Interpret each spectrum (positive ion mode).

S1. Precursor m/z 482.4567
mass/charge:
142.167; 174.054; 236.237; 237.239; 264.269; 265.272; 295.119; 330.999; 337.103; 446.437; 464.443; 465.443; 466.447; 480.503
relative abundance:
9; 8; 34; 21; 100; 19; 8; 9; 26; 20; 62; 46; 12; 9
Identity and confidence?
Tentative composition C30H60NO3+. This ion alone may not settle the call. Retention 521 s.
Peaks: 236.237: C16H30N+ | 264.269: C18H34N+ | 446.437: C30H56NO+ (2 H2O lost) | 464.443: C30H58NO2+ (H2O lost)

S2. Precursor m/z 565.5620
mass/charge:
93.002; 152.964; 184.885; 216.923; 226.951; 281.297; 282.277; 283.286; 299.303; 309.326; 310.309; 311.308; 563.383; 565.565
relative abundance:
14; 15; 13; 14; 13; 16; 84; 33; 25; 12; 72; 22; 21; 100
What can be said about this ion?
Tentative composition C36H73N2O2+. This scan alone may not settle the call. Retention 525 s.

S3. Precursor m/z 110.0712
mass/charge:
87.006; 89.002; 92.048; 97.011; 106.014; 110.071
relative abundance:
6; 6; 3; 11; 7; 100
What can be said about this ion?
Tentative composition C5H8N3+. This scan alone may not settle the call. Retention 521 s.

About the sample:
Species: Homo sapiens
Instrument: impact
Extract: ethanol-water (9:1)
Method: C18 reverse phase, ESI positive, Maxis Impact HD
Time: day 12
Clinical group: healthy
Material: feces
Dataset: Malawi Legume Study
